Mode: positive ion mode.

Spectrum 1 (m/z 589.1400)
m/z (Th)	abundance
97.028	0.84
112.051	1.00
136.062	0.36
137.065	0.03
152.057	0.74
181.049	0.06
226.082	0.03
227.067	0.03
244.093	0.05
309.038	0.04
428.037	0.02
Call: Tentatively Nc1ccn(C2OC(COP(=O)(O)OC3C(CO)OC(n4cnc5c(=O)[nH]c(N)nc54)C3O)C(O)C2O)c(=O)n1 or a related isomer (C19H25N8O12P, [M+H]+). Likely class: Pyrimidine nucleotides. Confidence 0.52. Elutes at 23 s.
Annotated peaks: 152.057 = C5H6N5O+; 136.062 = C5H6N5+; 112.051 = C4H6N3O+; 97.028 = C5H5O2+
Chance of each structure for C19H25N8O12P [M+H]+: Nc1ccn(C2OC(COP(=O)(O)OC3C(CO)OC(n4cnc5c(=O)[nH]c(N)nc54)C3O)C(O)C2O)c(=O)n1 (0.16); Nc1ccn(C2OC(CO)C(OP(=O)(O)OCC3OC(n4cnc5c(=O)[nH]c(N)nc54)C(O)C3O)C2O)c(=O)n1 (0.06); N=c1ccn(C2OC(CO)C(O)C2OP(=O)(O)OCC2OC(n3cnc4c(O)nc(=N)[nH]c43)C(O)C2O)c(O)n1 (0.03); none of these (0.75)

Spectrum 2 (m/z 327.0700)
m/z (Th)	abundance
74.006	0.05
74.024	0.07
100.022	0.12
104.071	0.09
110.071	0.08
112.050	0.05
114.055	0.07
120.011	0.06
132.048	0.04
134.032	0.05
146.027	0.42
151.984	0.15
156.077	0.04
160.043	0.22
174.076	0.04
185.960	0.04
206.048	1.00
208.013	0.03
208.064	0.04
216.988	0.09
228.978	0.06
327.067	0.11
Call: Ion formula probably C10H19N2O6S2+. Confidence 0.80. Elutes at 19 s.
Annotated peaks: 327.067 = C10H19N2O6S2+ (precursor); 206.048 = C7H12NO4S+ loss of C3H7NO2S; 174.076 = C7H12NO4+ loss of C3H7NO2S2; 160.043 = C6H10NO2S+ loss of C4H9NO4S; 151.984 = C3H6NO2S2+ loss of C7H13NO4; 146.027 = C5H8NO2S+ loss of C5H11NO4S; 132.048 = C5H10NOS+ loss of C5H9NO5S; 120.011 = C3H6NO2S+; 114.055 = C5H8NO2+; 104.071 = C4H10NO2+; 100.022 = C4H6NS+; 74.024 = C2H4NO2+; 74.006 = C2H4NS+

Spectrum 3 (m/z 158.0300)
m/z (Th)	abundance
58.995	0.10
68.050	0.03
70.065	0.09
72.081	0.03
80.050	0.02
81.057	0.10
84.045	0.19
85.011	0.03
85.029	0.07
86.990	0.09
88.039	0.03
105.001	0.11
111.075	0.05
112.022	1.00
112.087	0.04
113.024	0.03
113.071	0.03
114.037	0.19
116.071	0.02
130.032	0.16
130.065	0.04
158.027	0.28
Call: Unassigned. Elutes at 22 s.

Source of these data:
Organism: Mus musculus
Acquired on: Q Exactive
Preparation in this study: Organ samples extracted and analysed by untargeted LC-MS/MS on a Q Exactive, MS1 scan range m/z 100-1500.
Sex: female
Data set: ABX 3D Mouse Plates 22-28
